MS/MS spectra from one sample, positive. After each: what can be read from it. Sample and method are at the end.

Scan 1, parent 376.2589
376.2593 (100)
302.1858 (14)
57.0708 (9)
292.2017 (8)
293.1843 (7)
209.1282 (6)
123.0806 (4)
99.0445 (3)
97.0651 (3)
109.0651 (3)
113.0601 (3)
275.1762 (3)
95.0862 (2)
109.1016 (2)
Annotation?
Tentatively CC(C)(C)C(=O)Nc1cc(NC(=O)C(C)(C)C)cc(NC(=O)C(C)(C)C)c1 (C21H33N3O3, [M+H]+). (p = 0.57). RT = 585 s.
Chance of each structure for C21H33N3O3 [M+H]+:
- CC(C)(C)C(=O)Nc1cc(NC(=O)C(C)(C)C)cc(NC(=O)C(C)(C)C)c1 (57%)
- CC(C)(C)C(=O)Nc1cccc(NC(=O)C(C)(C)C)c1NC(=O)C(C)(C)C (4%)
- something else (39%)
Peaks:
- m/z 376.2593 C21H34N3O3+ (precursor)
- m/z 302.1858 C17H24N3O2+ (C4H10O lost)
- m/z 293.1843 C16H25N2O3+ (C5H9N lost)
- m/z 292.2017 C16H26N3O2+ (C5H8O lost)
- m/z 275.1762 C16H23N2O2+
- m/z 209.1282 C11H17N2O2+
- m/z 113.0601 C6H9O2+
- m/z 109.1016 C8H13+
- m/z 109.0651 C7H9O+
- m/z 99.0445 C5H7O2+
- m/z 97.0651 C6H9O+
- m/z 95.0862 C7H11+
- m/z 57.0708 C4H9+

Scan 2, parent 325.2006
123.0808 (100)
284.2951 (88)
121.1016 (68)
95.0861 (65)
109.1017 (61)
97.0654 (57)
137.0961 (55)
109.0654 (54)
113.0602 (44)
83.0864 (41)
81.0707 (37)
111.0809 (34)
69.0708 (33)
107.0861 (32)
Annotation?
Fragments with one fitting formula: 83.0864 C6H11+, 81.0707 C6H9+, 69.0708 C5H9+. No confident formula. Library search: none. RT = 567 s

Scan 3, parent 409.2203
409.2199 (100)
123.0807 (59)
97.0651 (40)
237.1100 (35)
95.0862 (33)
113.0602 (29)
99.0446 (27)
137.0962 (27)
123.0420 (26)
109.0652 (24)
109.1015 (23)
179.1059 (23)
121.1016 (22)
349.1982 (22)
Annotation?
Tentative composition C20H34NaO7+. (p = 0.65). RT = 553 s.
Peaks:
- m/z 409.2199 C20H34NaO7+ (precursor)
- m/z 349.1982 C18H30NaO5+ (C2H4O2 lost)
- m/z 237.1100 C11H18NaO4+
- m/z 123.0420 C5H8NaO2+
- m/z 113.0602 C6H9O2+
- m/z 109.1015 C8H13+
- m/z 109.0652 C7H9O+
- m/z 99.0446 C5H7O2+
- m/z 97.0651 C6H9O+
- m/z 95.0862 C7H11+

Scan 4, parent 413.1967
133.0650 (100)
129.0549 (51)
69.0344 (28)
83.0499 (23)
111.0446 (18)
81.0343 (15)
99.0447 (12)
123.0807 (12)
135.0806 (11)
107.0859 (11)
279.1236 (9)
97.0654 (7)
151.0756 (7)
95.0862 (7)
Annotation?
Tentative composition C24H29O6+. (p = 0.66). RT = 599 s.
Peaks:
- m/z 279.1236 C15H19O5+
- m/z 151.0756 C9H11O2+
- m/z 135.0806 C9H11O+
- m/z 133.0650 C9H9O+
- m/z 129.0549 C6H9O3+
- m/z 111.0446 C6H7O2+
- m/z 107.0859 C8H11+
- m/z 99.0447 C5H7O2+
- m/z 97.0654 C6H9O+
- m/z 95.0862 C7H11+
- m/z 83.0499 C5H7O+
- m/z 81.0343 C5H5O+
- m/z 69.0344 C4H5O+

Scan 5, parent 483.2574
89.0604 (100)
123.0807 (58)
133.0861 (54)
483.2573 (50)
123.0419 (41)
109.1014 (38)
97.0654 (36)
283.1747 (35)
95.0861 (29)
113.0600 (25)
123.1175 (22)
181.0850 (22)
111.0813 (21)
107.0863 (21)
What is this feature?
Fragments with one fitting formula: 107.0863 C8H11+, 89.0604 C4H9O2+. Possible markers: 89.0604 (polyethylene glycol unit). Formula candidates: C25H39O9+ 0.21. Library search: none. RT = 621 s

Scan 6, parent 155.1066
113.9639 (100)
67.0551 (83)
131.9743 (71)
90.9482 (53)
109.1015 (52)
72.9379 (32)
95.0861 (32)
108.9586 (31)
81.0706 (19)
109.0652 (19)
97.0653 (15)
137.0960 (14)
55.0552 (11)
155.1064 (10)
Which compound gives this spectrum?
Ion C9H15O2+, likely [M+H]+ of C9H14O2; structure open. Some main peaks are unassigned, so the spectrum may be mixed. RT = 603 s

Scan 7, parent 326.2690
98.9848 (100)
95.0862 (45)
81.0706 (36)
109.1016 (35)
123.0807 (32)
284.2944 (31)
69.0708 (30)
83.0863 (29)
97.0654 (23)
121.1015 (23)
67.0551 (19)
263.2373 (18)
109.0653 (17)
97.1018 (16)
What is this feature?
The ion is C19H36NO3+. (p = 0.99). RT = 593 s.
Peaks:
- m/z 263.2373 C18H31O+ (CH5NO2 lost)
- m/z 109.1016 C8H13+
- m/z 109.0653 C7H9O+
- m/z 97.1018 C7H13+
- m/z 97.0654 C6H9O+
- m/z 95.0862 C7H11+
- m/z 83.0863 C6H11+
- m/z 81.0706 C6H9+
- m/z 69.0708 C5H9+
- m/z 67.0551 C5H7+

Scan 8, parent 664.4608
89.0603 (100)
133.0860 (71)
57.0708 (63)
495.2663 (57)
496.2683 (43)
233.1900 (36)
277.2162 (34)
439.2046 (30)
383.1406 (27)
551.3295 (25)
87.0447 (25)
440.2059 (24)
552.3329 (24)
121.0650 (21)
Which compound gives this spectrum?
Tentative composition C34H66NO11+. (p = 0.79). RT = 621 s.
Peaks:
- m/z 277.2162 C18H29O2+
- m/z 233.1900 C16H25O+
- m/z 133.0860 C6H13O3+
- m/z 121.0650 C8H9O+
- m/z 89.0603 C4H9O2+
- m/z 87.0447 C4H7O2+
- m/z 57.0708 C4H9+

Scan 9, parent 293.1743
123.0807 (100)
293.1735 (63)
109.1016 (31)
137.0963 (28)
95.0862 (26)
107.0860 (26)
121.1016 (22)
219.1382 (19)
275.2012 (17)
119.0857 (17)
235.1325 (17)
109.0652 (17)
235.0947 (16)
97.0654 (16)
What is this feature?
Ion C17H25O4+, likely [M+H]+ of C17H24O4; structure open. (p = 0.84). RT = 555 s.
Chance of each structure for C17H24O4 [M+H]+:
- Trichodermin, CC(=O)OC1CC2OC3C=C(C)CCC3(C)C1(C)C21CO1 (5%)
- CC(=O)OC1CC(C)(C)C2CC=C(C=O)C(C=O)C2(C)C1 (5%)
- something else (90%)
Peaks:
- m/z 293.1735 C17H25O4+ (precursor)
- m/z 235.1325 C14H19O3+ (C3H6O lost)
- m/z 235.0947 C13H15O4+ (C4H10 lost)
- m/z 219.1382 C14H19O2+ (C3H6O2 lost)
- m/z 119.0857 C9H11+
- m/z 109.1016 C8H13+
- m/z 109.0652 C7H9O+
- m/z 107.0860 C8H11+
- m/z 97.0654 C6H9O+
- m/z 95.0862 C7H11+

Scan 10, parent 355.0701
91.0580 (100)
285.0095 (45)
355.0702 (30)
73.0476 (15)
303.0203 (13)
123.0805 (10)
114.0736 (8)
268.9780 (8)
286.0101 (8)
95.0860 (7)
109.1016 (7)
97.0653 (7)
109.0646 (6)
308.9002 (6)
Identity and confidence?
Likely siloxane background ion. (p = 0.95). RT = 569 s

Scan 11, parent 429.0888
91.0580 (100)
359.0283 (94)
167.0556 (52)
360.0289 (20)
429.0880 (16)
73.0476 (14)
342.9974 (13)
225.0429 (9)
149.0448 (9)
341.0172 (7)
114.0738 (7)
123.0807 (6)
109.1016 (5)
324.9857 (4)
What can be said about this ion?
Likely siloxane background ion. (p = 0.95). RT = 605 s

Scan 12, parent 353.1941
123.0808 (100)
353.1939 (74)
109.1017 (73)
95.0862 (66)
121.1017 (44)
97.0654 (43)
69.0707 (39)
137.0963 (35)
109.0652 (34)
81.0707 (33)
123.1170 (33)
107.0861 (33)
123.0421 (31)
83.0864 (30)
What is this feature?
Tentative composition C19H29O6+. Another ion of the same compound would help confirm this. (p = 0.86). RT = 578 s.
Peaks:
- m/z 353.1939 C19H29O6+ (precursor)
- m/z 109.1017 C8H13+
- m/z 109.0652 C7H9O+
- m/z 107.0861 C8H11+
- m/z 97.0654 C6H9O+
- m/z 95.0862 C7H11+
- m/z 83.0864 C6H11+
- m/z 81.0707 C6H9+
- m/z 69.0707 C5H9+

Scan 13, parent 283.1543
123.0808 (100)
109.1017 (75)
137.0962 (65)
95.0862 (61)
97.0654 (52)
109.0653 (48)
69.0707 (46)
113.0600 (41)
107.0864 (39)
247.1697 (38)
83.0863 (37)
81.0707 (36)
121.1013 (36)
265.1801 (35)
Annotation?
Ion C15H23O5+, likely [M+H]+ of C15H22O5; structure open. (p = 0.75). RT = 592 s.
Chance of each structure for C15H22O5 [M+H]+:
- artemisinin, CC1CCC2C(C)C(=O)OC3OC4(C)CCC1C32OO4 (29%)
- CC(C=CC1(O)C2(C)COC1(C)CC(O)C2)=CC(=O)O (9%)
- CC1CCC23OOC(C)(O2)C2OC3(C1)C(C)C(=O)C2C (5%)
- something else (57%)
Peaks:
- m/z 113.0600 C6H9O2+
- m/z 109.1017 C8H13+
- m/z 109.0653 C7H9O+
- m/z 107.0864 C8H11+
- m/z 97.0654 C6H9O+
- m/z 95.0862 C7H11+
- m/z 83.0863 C6H11+
- m/z 81.0707 C6H9+
- m/z 69.0707 C5H9+

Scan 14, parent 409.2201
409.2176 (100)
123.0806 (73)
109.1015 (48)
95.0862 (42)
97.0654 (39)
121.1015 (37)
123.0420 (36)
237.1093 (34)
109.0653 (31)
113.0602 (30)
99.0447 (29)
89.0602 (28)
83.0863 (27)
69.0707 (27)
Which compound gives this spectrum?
Tentative composition C20H34NaO7+. (p = 0.65). RT = 601 s.
Peaks:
- m/z 409.2176 C20H34NaO7+ (precursor)
- m/z 237.1093 C11H18NaO4+
- m/z 123.0420 C5H8NaO2+
- m/z 113.0602 C6H9O2+
- m/z 109.1015 C8H13+
- m/z 109.0653 C7H9O+
- m/z 99.0447 C5H7O2+
- m/z 97.0654 C6H9O+
- m/z 95.0862 C7H11+
- m/z 89.0602 C4H9O2+
- m/z 83.0863 C6H11+
- m/z 69.0707 C5H9+

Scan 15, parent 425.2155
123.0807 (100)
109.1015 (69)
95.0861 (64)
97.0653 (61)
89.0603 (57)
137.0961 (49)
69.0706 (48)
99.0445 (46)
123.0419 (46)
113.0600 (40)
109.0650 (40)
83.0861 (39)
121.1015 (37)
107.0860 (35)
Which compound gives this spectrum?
Fragments with one fitting formula: 89.0603 C4H9O2+, 83.0861 C6H11+, 69.0706 C5H9+. Possible markers: 89.0603 (polyethylene glycol unit). Formula candidates: C22H33O8+ 0.27. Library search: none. RT = 622 s

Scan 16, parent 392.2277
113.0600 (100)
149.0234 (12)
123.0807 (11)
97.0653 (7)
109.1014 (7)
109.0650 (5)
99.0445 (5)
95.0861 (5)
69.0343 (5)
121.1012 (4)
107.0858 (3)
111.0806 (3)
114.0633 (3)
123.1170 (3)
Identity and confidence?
Formula candidates: C18H34NO8+ 0.34; C22H34NO3S+ 0.14. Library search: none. RT = 579 s

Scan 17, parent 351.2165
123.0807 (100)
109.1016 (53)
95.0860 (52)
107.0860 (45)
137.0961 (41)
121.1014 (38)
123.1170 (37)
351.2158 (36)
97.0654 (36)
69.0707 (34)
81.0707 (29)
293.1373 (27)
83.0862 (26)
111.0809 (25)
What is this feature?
Formula candidates: C20H31O5+ 0.53. Under C20H31O5+: fragment formulas: 293.1373 C16H21O5+, 111.0809 C7H11O+, 109.1016 C8H13+, 107.0860 C8H11+, 97.0654 C6H9O+, 95.0860 C7H11+, 83.0862 C6H11+, 81.0707 C6H9+, 69.0707 C5H9+. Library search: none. RT = 623 s

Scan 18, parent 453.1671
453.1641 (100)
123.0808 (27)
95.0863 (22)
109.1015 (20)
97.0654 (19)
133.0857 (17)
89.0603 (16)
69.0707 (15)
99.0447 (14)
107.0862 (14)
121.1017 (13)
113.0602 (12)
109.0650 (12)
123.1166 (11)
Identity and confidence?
Fragments with one fitting formula: 95.0863 C7H11+, 89.0603 C4H9O2+, 69.0707 C5H9+. Possible markers: 89.0603 (polyethylene glycol unit). No confident formula. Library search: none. RT = 607 s

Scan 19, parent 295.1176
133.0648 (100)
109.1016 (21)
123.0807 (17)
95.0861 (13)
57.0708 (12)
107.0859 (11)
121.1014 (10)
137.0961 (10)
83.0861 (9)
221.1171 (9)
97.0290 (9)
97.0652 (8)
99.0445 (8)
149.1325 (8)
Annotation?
Tentative composition C15H19O6+. (p = 0.60). RT = 596 s.
Peaks:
- m/z 221.1171 C13H17O3+ (C2H2O3 lost)
- m/z 149.1325 C11H17+
- m/z 133.0648 C9H9O+
- m/z 109.1016 C8H13+
- m/z 107.0859 C8H11+
- m/z 99.0445 C5H7O2+
- m/z 97.0652 C6H9O+
- m/z 97.0290 C5H5O2+
- m/z 95.0861 C7H11+
- m/z 83.0861 C6H11+
- m/z 57.0708 C4H9+

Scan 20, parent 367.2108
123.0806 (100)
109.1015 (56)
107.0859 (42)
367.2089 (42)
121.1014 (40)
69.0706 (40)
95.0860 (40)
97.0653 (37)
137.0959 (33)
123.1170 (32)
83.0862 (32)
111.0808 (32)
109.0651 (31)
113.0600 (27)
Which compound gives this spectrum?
Tentative composition C20H31O6+. (p = 0.82). RT = 606 s.
Peaks:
- m/z 367.2089 C20H31O6+ (precursor)
- m/z 113.0600 C6H9O2+
- m/z 111.0808 C7H11O+
- m/z 109.1015 C8H13+
- m/z 109.0651 C7H9O+
- m/z 107.0859 C8H11+
- m/z 97.0653 C6H9O+
- m/z 95.0860 C7H11+
- m/z 83.0862 C6H11+
- m/z 69.0706 C5H9+

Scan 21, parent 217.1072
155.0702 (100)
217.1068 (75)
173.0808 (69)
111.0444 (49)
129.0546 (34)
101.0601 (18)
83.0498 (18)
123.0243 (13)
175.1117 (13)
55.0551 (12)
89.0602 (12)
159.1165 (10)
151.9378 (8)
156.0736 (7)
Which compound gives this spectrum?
Tentatively Lactone G (AA-DEG), O=C1CCCCC(=O)OCCOCCO1 or a related isomer (C10H16O5, [M+H]+). (p = 0.60). RT = 571 s.
Chance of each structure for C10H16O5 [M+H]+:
- Lactone G (AA-DEG), O=C1CCCCC(=O)OCCOCCO1 (35%)
- something else (65%)
Peaks:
- m/z 217.1068 C10H17O5+ (precursor)
- m/z 173.0808 C8H13O4+ (C2H4O lost)
- m/z 155.0702 C8H11O3+ (C2H6O2 lost)
- m/z 129.0546 C6H9O3+ (C4H8O2 lost)
- m/z 111.0444 C6H7O2+
- m/z 101.0601 C5H9O2+
- m/z 89.0602 C4H9O2+
- m/z 83.0498 C5H7O+
- m/z 55.0551 C4H7+

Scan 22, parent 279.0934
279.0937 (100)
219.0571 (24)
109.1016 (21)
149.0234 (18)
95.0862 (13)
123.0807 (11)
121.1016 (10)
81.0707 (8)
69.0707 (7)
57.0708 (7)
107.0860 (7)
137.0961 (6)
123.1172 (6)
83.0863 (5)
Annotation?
Tentative composition C18H16OP+. This spectrum alone may not be enough to confirm it. RT = 581 s

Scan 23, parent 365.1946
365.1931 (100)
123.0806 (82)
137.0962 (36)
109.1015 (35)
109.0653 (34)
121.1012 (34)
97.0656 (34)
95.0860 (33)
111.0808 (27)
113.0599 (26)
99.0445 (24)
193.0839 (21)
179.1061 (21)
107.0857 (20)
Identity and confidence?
Tentative composition C20H29O6+. Another ion of the same compound would help confirm this. (p = 0.54). RT = 570 s.
Peaks:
- m/z 365.1931 C20H29O6+ (precursor)
- m/z 179.1061 C11H15O2+
- m/z 113.0599 C6H9O2+
- m/z 111.0808 C7H11O+
- m/z 109.1015 C8H13+
- m/z 109.0653 C7H9O+
- m/z 107.0857 C8H11+
- m/z 99.0445 C5H7O2+
- m/z 97.0656 C6H9O+
- m/z 95.0860 C7H11+

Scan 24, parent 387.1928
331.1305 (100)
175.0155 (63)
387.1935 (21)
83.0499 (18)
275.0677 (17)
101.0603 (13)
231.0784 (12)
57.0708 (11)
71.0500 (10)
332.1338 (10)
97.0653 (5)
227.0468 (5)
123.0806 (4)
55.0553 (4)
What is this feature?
Tentative composition C21H27N2O5+. (p = 0.75). RT = 556 s.
Peaks:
- m/z 387.1935 C21H27N2O5+ (precursor)
- m/z 331.1305 C17H19N2O5+ (C4H8 lost)
- m/z 275.0677 C13H11N2O5+
- m/z 231.0784 C12H11N2O3+
- m/z 227.0468 C12H7N2O3+
- m/z 101.0603 C5H9O2+
- m/z 97.0653 C6H9O+
- m/z 83.0499 C5H7O+
- m/z 71.0500 C4H7O+
- m/z 57.0708 C4H9+

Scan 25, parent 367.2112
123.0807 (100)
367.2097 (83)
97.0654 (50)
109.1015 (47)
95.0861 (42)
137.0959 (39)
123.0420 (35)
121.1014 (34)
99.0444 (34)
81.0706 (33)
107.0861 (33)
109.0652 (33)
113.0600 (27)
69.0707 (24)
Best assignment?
Tentative composition C20H31O6+. (p = 0.82). RT = 560 s.
Peaks:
- m/z 367.2097 C20H31O6+ (precursor)
- m/z 113.0600 C6H9O2+
- m/z 109.1015 C8H13+
- m/z 109.0652 C7H9O+
- m/z 107.0861 C8H11+
- m/z 99.0444 C5H7O2+
- m/z 97.0654 C6H9O+
- m/z 95.0861 C7H11+
- m/z 81.0706 C6H9+
- m/z 69.0707 C5H9+

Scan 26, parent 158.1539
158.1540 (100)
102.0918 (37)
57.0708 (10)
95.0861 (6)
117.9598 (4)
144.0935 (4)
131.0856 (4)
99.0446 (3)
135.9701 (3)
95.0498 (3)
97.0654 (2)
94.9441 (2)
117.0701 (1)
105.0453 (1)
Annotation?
Ion C9H20NO+, likely [M+H]+ of C9H19NO; structure open. A better scan would help confirm this. (p = 0.84). RT = 591 s.
Peaks:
- m/z 158.1540 C9H20NO+ (precursor)
- m/z 102.0918 C5H12NO+ (C4H8 lost)
- m/z 95.0861 C7H11+ (C2H9NO lost)
- m/z 57.0708 C4H9+

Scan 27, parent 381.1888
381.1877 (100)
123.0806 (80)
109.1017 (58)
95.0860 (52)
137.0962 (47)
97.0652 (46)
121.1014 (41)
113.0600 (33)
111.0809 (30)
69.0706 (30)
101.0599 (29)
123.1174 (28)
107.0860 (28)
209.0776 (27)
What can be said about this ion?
Ion C18H30NaO7+, likely [M+Na]+ of C18H30O7; structure open. (p = 0.80). RT = 579 s.
Peaks:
- m/z 381.1877 C18H30NaO7+ (precursor)
- m/z 209.0776 C9H14NaO4+
- m/z 113.0600 C6H9O2+
- m/z 111.0809 C7H11O+
- m/z 109.1017 C8H13+
- m/z 107.0860 C8H11+
- m/z 101.0599 C5H9O2+
- m/z 97.0652 C6H9O+
- m/z 95.0860 C7H11+
- m/z 69.0706 C5H9+

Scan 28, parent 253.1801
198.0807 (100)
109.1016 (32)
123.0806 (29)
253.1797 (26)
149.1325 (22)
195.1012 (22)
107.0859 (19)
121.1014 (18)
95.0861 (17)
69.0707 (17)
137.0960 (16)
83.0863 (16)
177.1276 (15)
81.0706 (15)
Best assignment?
The ion is C15H25O3+. (p = 1.00). RT = 575 s.
Peaks:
- m/z 253.1797 C15H25O3+ (precursor)
- m/z 195.1012 C11H15O3+ (C4H10 lost)
- m/z 177.1276 C12H17O+ (C3H8O2 lost)
- m/z 149.1325 C11H17+
- m/z 109.1016 C8H13+
- m/z 107.0859 C8H11+
- m/z 95.0861 C7H11+
- m/z 83.0863 C6H11+
- m/z 81.0706 C6H9+
- m/z 69.0707 C5H9+

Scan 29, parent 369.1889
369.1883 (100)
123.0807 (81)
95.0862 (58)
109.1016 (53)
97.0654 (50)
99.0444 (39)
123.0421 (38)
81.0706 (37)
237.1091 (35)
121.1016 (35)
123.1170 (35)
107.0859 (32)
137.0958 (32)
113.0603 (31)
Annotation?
Fragments with one fitting formula: 81.0706 C6H9+. No confident formula. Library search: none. RT = 581 s

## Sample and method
MS platform: Q Exactive
Method: Pos mode, MS2
Run type: blank
Study: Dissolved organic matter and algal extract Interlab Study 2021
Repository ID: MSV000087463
